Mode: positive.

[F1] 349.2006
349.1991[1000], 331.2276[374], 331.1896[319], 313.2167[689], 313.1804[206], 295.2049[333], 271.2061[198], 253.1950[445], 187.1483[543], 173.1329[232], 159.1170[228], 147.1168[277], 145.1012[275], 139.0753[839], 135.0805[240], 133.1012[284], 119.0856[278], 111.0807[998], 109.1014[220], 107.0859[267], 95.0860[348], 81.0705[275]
Losses from the precursor: 2 H2O to 313.1804, C6H10O5 to 187.1483. By mass alone: 173.1329 C13H17+, 159.1170 C12H15+, 147.1168 C11H15+, 145.1012 C11H13+, 135.0805 C9H11O+, 133.1012 C10H13+, 119.0856 C9H11+, 111.0807 C7H11O+, 109.1014 C8H13+, 107.0859 C8H11+, 95.0860 C7H11+, 81.0705 C6H9+. Formula: undetermined. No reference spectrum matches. RT 8.7 min.

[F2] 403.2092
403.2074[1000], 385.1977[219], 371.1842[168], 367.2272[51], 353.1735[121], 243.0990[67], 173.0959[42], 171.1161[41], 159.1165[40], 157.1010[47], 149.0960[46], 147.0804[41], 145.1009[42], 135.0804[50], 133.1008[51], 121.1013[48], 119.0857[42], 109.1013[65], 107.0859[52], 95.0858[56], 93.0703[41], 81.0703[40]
Losses from the precursor: CH4O to 371.1842. By mass alone: 157.1010 C12H13+, 149.0960 C10H13O+, 147.0804 C10H11O+, 135.0804 C9H11O+, 121.1013 C9H13+, 119.0857 C9H11+, 109.1013 C8H13+, 107.0859 C8H11+, 95.0858 C7H11+, 93.0703 C7H9+, 81.0703 C6H9+. Formula: undetermined. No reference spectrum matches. RT 9.3 min.

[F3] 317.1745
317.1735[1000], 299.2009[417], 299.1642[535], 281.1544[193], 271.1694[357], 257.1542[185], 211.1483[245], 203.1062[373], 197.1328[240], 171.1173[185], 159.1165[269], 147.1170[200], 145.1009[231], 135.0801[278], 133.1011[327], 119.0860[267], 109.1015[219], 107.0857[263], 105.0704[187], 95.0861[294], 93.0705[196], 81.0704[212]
Losses from the precursor: H2O to 299.1642, 2 H2O to 281.1544, CH2O2 to 271.1694, C6H10O4 to 171.1173. By mass alone: 171.1173 C13H15+, 147.1170 C11H15+, 133.1011 C10H13+, 119.0860 C9H11+, 109.1015 C8H13+, 107.0857 C8H11+, 105.0704 C8H9+, 95.0861 C7H11+, 93.0705 C7H9+, 81.0704 C6H9+. Formula: undetermined. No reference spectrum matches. RT 9.0 min.

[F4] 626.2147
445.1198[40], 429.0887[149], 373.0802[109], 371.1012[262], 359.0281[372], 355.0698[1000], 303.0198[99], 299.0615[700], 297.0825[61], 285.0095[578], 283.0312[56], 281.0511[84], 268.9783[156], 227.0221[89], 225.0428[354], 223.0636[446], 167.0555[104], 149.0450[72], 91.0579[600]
Likely siloxane background ion. RT 10.3 min.

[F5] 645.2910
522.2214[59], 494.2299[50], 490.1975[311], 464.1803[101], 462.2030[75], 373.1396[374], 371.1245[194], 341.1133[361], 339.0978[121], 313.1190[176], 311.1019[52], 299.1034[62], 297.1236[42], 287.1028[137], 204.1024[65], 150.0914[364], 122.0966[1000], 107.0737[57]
Best ion formula, uncertain: C35H41N4O8+. Class: Tetrapyrroles and derivatives. RT 8.5 min.
Assigned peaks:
  494.2299 = C27H32N3O6+
  490.1975 = C27H28N3O6+
  462.2030 = C26H28N3O5+
  373.1396 = C19H21N2O6+
  371.1245 = C19H19N2O6+
  341.1133 = C18H17N2O5+
  339.0978 = C18H15N2O5+
  313.1190 = C17H17N2O4+
  299.1034 = C16H15N2O4+
  297.1236 = C17H17N2O3+
  287.1028 = C15H15N2O4+
  204.1024 = C12H14NO2+
  150.0914 = C9H12NO+
  122.0966 = C8H12N+

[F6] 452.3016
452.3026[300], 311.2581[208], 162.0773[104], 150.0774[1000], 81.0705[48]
Ion C26H38N5O2+, likely [M]+ of C26H38N5O2; structure open. RT 9.7 min.
Assigned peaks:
  452.3026 = C26H38N5O2+ (precursor)
  162.0773 = C7H8N5+
  150.0774 = C6H8N5+
  81.0705 = C6H9+

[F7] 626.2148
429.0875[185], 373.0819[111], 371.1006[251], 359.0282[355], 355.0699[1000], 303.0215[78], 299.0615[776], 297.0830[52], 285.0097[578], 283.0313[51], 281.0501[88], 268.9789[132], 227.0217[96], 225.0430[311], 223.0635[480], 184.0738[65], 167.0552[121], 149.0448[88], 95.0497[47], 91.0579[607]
Likely siloxane background ion. RT 10.0 min.

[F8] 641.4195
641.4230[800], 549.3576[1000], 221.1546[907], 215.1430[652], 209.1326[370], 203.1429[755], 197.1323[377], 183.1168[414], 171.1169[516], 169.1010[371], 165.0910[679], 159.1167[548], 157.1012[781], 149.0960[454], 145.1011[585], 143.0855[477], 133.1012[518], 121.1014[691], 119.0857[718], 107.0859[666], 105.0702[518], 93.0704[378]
The ion is C42H57O5+. Class: Prenol lipids. RT 10.3 min.
Assigned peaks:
  641.4230 = C42H57O5+ (precursor)
  549.3576 = C35H49O5+ loss of C7H8
  221.1546 = C14H21O2+
  215.1430 = C15H19O+
  209.1326 = C16H17+
  203.1429 = C14H19O+
  197.1323 = C15H17+
  183.1168 = C14H15+
  171.1169 = C13H15+
  169.1010 = C13H13+
  165.0910 = C10H13O2+
  159.1167 = C12H15+
  157.1012 = C12H13+
  149.0960 = C10H13O+
  145.1011 = C11H13+
  143.0855 = C11H11+
  133.1012 = C10H13+
  121.1014 = C9H13+
  119.0857 = C9H11+
  107.0859 = C8H11+
  105.0702 = C8H9+
  93.0704 = C7H9+
Chance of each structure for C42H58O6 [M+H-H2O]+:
  Fucoxanthin, CC(=O)OC1CC(C)(C)C(=C=CC(C)=CC=CC(C)=CC=CC=C(C)C=CC=C(C)C(=O)CC23OC2(C)CC(O)CC3(C)C)C(C)(O)C1: 23%
  something else: 77%

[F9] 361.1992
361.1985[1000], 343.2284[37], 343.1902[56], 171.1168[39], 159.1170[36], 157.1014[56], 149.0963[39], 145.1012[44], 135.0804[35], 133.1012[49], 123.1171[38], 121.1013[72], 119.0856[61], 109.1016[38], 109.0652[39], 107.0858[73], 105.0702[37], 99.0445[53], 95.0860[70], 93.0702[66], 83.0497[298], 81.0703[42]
Best ion formula, uncertain: C19H30NaO5+. This ion alone may not settle the call. RT 8.8 min.
Assigned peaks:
  361.1985 = C19H30NaO5+ (precursor)
  171.1168 = C13H15+
  159.1170 = C12H15+
  157.1014 = C12H13+
  149.0963 = C10H13O+
  145.1012 = C11H13+
  135.0804 = C9H11O+
  133.1012 = C10H13+
  123.1171 = C9H15+
  121.1013 = C9H13+
  119.0856 = C9H11+
  109.1016 = C8H13+
  109.0652 = C7H9O+
  107.0858 = C8H11+
  105.0702 = C8H9+
  99.0445 = C5H7O2+
  95.0860 = C7H11+
  93.0702 = C7H9+
  83.0497 = C5H7O+
  81.0703 = C6H9+

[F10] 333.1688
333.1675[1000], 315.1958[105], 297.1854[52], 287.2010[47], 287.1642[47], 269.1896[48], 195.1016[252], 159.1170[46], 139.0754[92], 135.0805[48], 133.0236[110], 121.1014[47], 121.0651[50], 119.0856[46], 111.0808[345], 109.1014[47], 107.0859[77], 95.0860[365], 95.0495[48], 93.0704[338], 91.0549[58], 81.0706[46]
Best ion formula, uncertain: C17H26NaO5+. RT 9.1 min.
Assigned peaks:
  333.1675 = C17H26NaO5+ (precursor)
  195.1016 = C11H15O3+
  159.1170 = C12H15+
  139.0754 = C8H11O2+
  135.0805 = C9H11O+
  121.1014 = C9H13+
  121.0651 = C8H9O+
  119.0856 = C9H11+
  111.0808 = C7H11O+
  109.1014 = C8H13+
  107.0859 = C8H11+
  95.0860 = C7H11+
  95.0495 = C6H7O+
  93.0704 = C7H9+
  91.0549 = C7H7+
  81.0706 = C6H9+

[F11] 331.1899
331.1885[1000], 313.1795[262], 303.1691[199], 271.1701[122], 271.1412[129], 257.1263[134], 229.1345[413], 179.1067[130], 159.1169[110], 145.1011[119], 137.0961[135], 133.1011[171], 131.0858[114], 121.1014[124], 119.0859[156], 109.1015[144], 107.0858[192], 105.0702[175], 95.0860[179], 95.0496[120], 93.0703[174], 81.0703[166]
Losses from the precursor: H2O to 313.1795, C2H4O2 to 271.1701. By mass alone: 159.1169 C12H15+, 145.1011 C11H13+, 137.0961 C9H13O+, 133.1011 C10H13+, 131.0858 C10H11+, 121.1014 C9H13+, 119.0859 C9H11+, 109.1015 C8H13+, 107.0858 C8H11+, 105.0702 C8H9+, 95.0860 C7H11+, 95.0496 C6H7O+, 93.0703 C7H9+, 81.0703 C6H9+. Formula: undetermined. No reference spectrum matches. RT 8.6 min.

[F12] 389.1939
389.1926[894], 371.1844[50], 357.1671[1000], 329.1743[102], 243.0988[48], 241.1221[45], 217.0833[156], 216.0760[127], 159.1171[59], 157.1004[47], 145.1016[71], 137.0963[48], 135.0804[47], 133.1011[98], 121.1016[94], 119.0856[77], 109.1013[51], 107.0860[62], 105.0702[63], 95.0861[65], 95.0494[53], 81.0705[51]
Best ion formula, uncertain: C20H30NaO6+. RT 9.0 min.
Assigned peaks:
  389.1926 = C20H30NaO6+ (precursor)
  371.1844 = C20H28NaO5+ loss of H2O
  357.1671 = C19H26NaO5+ loss of CH4O
  329.1743 = C20H25O4+ loss of H5NaO2
  243.0988 = C13H16NaO3+
  217.0833 = C11H14NaO3+
  216.0760 = C11H13NaO3+•
  159.1171 = C12H15+
  145.1016 = C11H13+
  137.0963 = C9H13O+
  135.0804 = C9H11O+
  133.1011 = C10H13+
  121.1016 = C9H13+
  119.0856 = C9H11+
  109.1013 = C8H13+
  107.0860 = C8H11+
  105.0702 = C8H9+
  95.0861 = C7H11+
  95.0494 = C6H7O+
  81.0705 = C6H9+

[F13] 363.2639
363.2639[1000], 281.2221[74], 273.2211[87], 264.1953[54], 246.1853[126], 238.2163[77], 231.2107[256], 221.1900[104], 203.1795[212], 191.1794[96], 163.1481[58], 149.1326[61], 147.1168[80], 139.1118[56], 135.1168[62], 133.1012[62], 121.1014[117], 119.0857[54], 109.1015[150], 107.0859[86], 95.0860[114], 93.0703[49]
Best ion formula, uncertain: C21H35N2O3+. RT 8.6 min.
Assigned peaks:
  363.2639 = C21H35N2O3+ (precursor)
  281.2221 = C16H29N2O2+ loss of C5H6O
  273.2211 = C19H29O+ loss of C2H6N2O2
  246.1853 = C16H24NO+
  238.2163 = C15H28NO+
  231.2107 = C17H27+
  221.1900 = C15H25O+
  203.1795 = C15H23+
  191.1794 = C14H23+
  163.1481 = C12H19+
  149.1326 = C11H17+
  147.1168 = C11H15+
  139.1118 = C9H15O+
  135.1168 = C10H15+
  133.1012 = C10H13+
  121.1014 = C9H13+
  119.0857 = C9H11+
  109.1015 = C8H13+
  107.0859 = C8H11+
  95.0860 = C7H11+
  93.0703 = C7H9+

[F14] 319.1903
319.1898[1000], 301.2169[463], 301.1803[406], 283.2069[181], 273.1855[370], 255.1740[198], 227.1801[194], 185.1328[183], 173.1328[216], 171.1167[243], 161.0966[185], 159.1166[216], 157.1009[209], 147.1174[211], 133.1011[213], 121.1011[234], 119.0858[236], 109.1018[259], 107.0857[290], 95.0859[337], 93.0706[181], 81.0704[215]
The ion is C19H27O4+. RT 8.6 min.
Assigned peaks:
  319.1898 = C19H27O4+ (precursor)
  301.1803 = C19H25O3+ loss of H2O
  273.1855 = C18H25O2+ loss of CH2O2
  255.1740 = C18H23O+ loss of CH2O2 + H2O
  227.1801 = C17H23+ loss of C2H4O4
  185.1328 = C14H17+
  173.1328 = C13H17+
  171.1167 = C13H15+
  161.0966 = C11H13O+
  159.1166 = C12H15+
  157.1009 = C12H13+
  147.1174 = C11H15+
  133.1011 = C10H13+
  121.1011 = C9H13+
  119.0858 = C9H11+
  109.1018 = C8H13+
  107.0857 = C8H11+
  95.0859 = C7H11+
  93.0706 = C7H9+
  81.0704 = C6H9+

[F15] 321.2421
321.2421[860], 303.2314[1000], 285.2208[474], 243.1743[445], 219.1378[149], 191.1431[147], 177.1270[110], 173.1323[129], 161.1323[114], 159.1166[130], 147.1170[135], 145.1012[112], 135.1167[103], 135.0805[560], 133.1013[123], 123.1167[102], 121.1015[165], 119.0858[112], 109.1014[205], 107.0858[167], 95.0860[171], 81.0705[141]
Tentatively 12,15-Epoxy-13,14-dimethyloctadeca-12,14,16-trienoic acid, CC=Cc1oc(CCCCCCCCCCC(=O)O)c(C)c1C or a related isomer (C20H32O3, [M+H]+). RT 9.9 min.
Assigned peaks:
  321.2421 = C20H33O3+ (precursor)
  303.2314 = C20H31O2+ loss of H2O
  243.1743 = C17H23O+ loss of C3H10O2
  219.1378 = C14H19O2+
  191.1431 = C13H19O+
  177.1270 = C12H17O+
  173.1323 = C13H17+
  161.1323 = C12H17+
  159.1166 = C12H15+
  147.1170 = C11H15+
  145.1012 = C11H13+
  135.1167 = C10H15+
  135.0805 = C9H11O+
  133.1013 = C10H13+
  123.1167 = C9H15+
  121.1015 = C9H13+
  119.0858 = C9H11+
  109.1014 = C8H13+
  107.0858 = C8H11+
  95.0860 = C7H11+
  81.0705 = C6H9+
Chance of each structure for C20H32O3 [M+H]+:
  12,15-Epoxy-13,14-dimethyloctadeca-12,14,16-trienoic acid, CC=Cc1oc(CCCCCCCCCCC(=O)O)c(C)c1C: 54%
  6-Oxocativic acid, CC1=CC(=O)C2C(C)(C)CCCC2(C)C1CCC(C)CC(=O)O: 6%
  something else: 40%

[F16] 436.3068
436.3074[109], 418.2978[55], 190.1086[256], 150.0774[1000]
Ion C26H38N5O+, likely [M]+ of C26H38N5O; structure open. RT 9.8 min.
Assigned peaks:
  436.3074 = C26H38N5O+ (precursor)
  418.2978 = C26H36N5+ loss of H2O
  190.1086 = C9H12N5+
  150.0774 = C6H8N5+

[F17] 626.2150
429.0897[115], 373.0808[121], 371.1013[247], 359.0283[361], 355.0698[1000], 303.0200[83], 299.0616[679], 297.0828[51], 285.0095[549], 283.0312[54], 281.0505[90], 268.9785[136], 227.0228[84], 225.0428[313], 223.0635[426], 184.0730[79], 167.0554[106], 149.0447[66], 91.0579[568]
Likely siloxane background ion. RT 10.1 min.

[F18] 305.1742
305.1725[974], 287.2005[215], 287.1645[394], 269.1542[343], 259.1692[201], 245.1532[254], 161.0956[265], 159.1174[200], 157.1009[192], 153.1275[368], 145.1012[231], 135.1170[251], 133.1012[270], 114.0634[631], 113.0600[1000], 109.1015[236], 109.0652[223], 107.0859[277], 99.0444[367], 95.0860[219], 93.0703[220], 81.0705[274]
Losses from the precursor: H2O to 287.1645, 2 H2O to 269.1542, CH2O2 to 259.1692, C2H4O2 to 245.1532. By mass alone: 159.1174 C12H15+, 153.1275 C10H17O+, 145.1012 C11H13+, 135.1170 C10H15+, 133.1012 C10H13+, 113.0600 C6H9O2+, 109.1015 C8H13+, 109.0652 C7H9O+, 107.0859 C8H11+, 99.0444 C5H7O2+, 95.0860 C7H11+, 93.0703 C7H9+, 81.0705 C6H9+. Formula: undetermined. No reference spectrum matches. RT 8.5 min.

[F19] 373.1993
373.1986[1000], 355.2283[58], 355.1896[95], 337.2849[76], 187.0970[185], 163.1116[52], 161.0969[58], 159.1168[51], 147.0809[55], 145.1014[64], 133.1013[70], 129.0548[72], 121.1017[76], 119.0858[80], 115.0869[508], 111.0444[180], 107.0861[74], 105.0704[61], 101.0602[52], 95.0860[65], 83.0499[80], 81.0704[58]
Best ion formula, uncertain: C20H30NaO5+. This scan alone may not settle the call. RT 8.9 min.
Assigned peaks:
  373.1986 = C20H30NaO5+ (precursor)
  355.1896 = C20H28NaO4+ loss of H2O
  187.0970 = C9H15O4+
  163.1116 = C11H15O+
  161.0969 = C11H13O+
  159.1168 = C12H15+
  147.0809 = C10H11O+
  145.1014 = C11H13+
  133.1013 = C10H13+
  129.0548 = C6H9O3+
  121.1017 = C9H13+
  119.0858 = C9H11+
  111.0444 = C6H7O2+
  107.0861 = C8H11+
  105.0704 = C8H9+
  101.0602 = C5H9O2+
  95.0860 = C7H11+
  83.0499 = C5H7O+
  81.0704 = C6H9+

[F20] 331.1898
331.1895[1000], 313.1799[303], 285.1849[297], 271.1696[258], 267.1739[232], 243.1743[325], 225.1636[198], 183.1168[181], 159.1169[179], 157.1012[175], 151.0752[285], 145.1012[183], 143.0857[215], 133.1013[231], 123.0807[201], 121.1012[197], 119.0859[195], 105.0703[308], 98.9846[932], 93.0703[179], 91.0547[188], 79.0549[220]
The ion is C20H27O4+. RT 9.2 min.
Assigned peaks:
  331.1895 = C20H27O4+ (precursor)
  313.1799 = C20H25O3+ loss of H2O
  285.1849 = C19H25O2+ loss of CH2O2
  271.1696 = C18H23O2+ loss of C2H4O2
  243.1743 = C17H23O+ loss of C3H4O3
  225.1636 = C17H21+
  183.1168 = C14H15+
  159.1169 = C12H15+
  157.1012 = C12H13+
  151.0752 = C9H11O2+
  145.1012 = C11H13+
  143.0857 = C11H11+
  133.1013 = C10H13+
  123.0807 = C8H11O+
  121.1012 = C9H13+
  119.0859 = C9H11+
  105.0703 = C8H9+
  93.0703 = C7H9+
  91.0547 = C7H7+
  79.0549 = C6H7+

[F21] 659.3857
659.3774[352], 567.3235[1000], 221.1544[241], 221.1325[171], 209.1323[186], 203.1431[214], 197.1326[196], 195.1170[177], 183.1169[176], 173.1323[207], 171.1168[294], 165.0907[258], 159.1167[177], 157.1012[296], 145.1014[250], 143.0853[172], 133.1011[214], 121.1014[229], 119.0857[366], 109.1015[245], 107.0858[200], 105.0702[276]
By mass alone: 173.1323 C13H17+, 171.1168 C13H15+, 159.1167 C12H15+, 157.1012 C12H13+, 145.1014 C11H13+, 143.0853 C11H11+, 133.1011 C10H13+, 121.1014 C9H13+, 119.0857 C9H11+, 109.1015 C8H13+, 107.0858 C8H11+, 105.0702 C8H9+. Candidate ion formulas, none certain: C41H56O5P+ (95% of fragment height); C31H55N4O11+ (95% of fragment height). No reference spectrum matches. RT 10.3 min.

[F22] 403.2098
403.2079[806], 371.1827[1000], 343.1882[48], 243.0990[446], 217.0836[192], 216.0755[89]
Ion C21H32NaO6+, likely [M+Na]+ of C21H32O6; structure open. This scan alone may not settle the call. RT 9.4 min.
Assigned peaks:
  403.2079 = C21H32NaO6+ (precursor)
  371.1827 = C20H28NaO5+ loss of CH4O
  343.1882 = C19H28NaO4+ loss of C2H4O2
  243.0990 = C13H16NaO3+
  217.0836 = C11H14NaO3+

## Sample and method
Source given for the study: environmental samples
Acquired on: Q Exactive
Preparation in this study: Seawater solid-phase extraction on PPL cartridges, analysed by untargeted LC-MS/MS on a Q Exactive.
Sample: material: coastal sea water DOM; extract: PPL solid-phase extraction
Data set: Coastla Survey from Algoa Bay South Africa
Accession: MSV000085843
